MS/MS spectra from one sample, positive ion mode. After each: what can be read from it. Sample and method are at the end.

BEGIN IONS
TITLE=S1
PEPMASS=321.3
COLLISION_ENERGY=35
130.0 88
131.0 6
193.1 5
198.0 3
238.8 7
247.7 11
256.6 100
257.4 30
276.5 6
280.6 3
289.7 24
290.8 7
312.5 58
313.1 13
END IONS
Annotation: Tentative composition C21H37O2+. This spectrum alone may not be enough to confirm it. RT 910 s.

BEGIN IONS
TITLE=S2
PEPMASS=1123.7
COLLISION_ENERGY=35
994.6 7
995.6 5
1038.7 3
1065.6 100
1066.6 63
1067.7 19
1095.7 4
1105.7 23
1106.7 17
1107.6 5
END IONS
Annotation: Tentative composition C60H92N8NaO11+. This spectrum alone may not be enough to confirm it. RT 1090 s.
Chance of each structure for C60H92N8O11 [M+Na]+: 0.46 Aureobasidin A, CCC(C)C1NC(=O)C2CCCN2C(=O)C(Cc2ccccc2)N(C)C(=O)C(Cc2ccccc2)NC(=O)C(C(C)C)N(C)C(=O)C(C(C)CC)OC(=O)C(C(C)(C)O)N(C)C(=O)C(CC(C)C)NC(=O)C(C(C)C)N(C)C1=O; 0.54 not listed

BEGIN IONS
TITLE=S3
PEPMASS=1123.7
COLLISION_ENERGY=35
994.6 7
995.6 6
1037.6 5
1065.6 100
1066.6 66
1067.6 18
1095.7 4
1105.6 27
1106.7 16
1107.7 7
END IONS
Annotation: Tentative composition C60H92N8NaO11+. This spectrum alone may not be enough to confirm it. RT 1167 s.

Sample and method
Study organism: Lotus japonicus
Mass spectrometer: LTQ-FT (Thermo Fisher Scientific)
Sample: tissue: leaf; organism: Lotus japonicus; ecotype: MG-20
Project: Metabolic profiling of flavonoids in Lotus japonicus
